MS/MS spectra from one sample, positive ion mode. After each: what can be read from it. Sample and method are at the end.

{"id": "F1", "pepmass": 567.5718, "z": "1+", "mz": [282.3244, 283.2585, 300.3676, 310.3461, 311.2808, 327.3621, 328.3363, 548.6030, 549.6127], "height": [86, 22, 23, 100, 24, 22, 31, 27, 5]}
Ion formula probably C36H73N2O2+. What was isolated is the M+2 isotope of that ion. Eluted at 3614 s.

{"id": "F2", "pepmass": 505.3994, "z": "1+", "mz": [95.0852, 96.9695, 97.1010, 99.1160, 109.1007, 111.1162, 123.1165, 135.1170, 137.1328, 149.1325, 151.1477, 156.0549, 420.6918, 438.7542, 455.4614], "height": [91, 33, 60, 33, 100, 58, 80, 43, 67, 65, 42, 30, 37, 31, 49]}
Ion formula probably C30H53N2O4+. This scan alone may not settle the call. Estimated probability 0.71. Eluted at 3610 s.
Annotated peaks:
95.0852: C7H11+
97.1010: C7H13+
99.1160: C7H15+
109.1007: C8H13+
111.1162: C8H15+
123.1165: C9H15+
135.1170: C10H15+
137.1328: C10H17+
149.1325: C11H17+
151.1477: C11H19+

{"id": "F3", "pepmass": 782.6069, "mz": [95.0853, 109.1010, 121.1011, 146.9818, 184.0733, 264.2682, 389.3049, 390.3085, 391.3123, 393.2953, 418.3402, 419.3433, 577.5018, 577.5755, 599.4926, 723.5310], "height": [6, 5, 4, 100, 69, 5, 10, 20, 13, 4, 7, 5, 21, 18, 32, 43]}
Ion formula probably C45H85NO7P+. This scan alone may not settle the call. Estimated probability 0.68. Eluted at 3600 s.
Annotated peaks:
95.0853: C7H11+
109.1010: C8H13+
121.1011: C9H13+
184.0733: C5H15NO4P+
264.2682: C18H34N+
389.3049: C25H41O3+
599.4926: C38H65NO4+•
723.5310: C42H76O7P+ loss of C3H9N

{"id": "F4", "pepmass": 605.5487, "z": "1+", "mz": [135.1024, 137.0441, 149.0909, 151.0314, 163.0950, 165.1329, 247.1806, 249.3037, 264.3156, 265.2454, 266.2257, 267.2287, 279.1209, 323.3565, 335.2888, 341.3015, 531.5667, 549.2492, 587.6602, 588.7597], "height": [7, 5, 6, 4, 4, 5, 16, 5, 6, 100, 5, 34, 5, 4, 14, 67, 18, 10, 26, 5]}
Ion formula probably C39H73O4+. Much of the strong signal is not assigned to this ion. Eluted at 3591 s.

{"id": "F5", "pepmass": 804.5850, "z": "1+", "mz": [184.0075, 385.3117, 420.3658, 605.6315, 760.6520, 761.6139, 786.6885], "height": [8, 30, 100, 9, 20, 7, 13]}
The ion is C47H83NO7P+. This scan alone may not settle the call. Eluted at 3625 s.

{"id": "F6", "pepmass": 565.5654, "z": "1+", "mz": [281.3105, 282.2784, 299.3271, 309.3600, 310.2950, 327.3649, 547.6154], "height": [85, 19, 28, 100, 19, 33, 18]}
The ion is C36H73N2O2+. This scan alone may not settle the call. Much of the strong signal is not assigned to this ion. Eluted at 3613 s.

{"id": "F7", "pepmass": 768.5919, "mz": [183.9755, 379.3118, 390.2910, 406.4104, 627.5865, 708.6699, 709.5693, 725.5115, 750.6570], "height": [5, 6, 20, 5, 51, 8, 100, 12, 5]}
Ion formula probably C44H83NO7P+. This scan alone may not settle the call. Much of the strong signal is not assigned to this ion. Eluted at 3606 s.

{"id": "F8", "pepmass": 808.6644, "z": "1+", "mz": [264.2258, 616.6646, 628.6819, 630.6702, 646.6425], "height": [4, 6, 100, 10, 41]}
The ion is C48H90NO8+. This scan alone may not settle the call. Eluted at 3622 s.

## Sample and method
Organism or sample type: Homo sapiens
MS platform: LTQ Orbitrap Velos
Preparation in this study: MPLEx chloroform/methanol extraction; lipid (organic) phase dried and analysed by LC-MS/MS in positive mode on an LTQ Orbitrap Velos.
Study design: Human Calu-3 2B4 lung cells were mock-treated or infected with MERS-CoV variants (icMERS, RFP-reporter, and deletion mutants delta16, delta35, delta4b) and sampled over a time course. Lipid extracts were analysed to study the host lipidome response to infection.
Sample metadata: method: lipidomics, positive mode; time: 12 hours; material: Calu-3 2B4 cells; treatment: MERS-CoV expressing RFP infection
Title: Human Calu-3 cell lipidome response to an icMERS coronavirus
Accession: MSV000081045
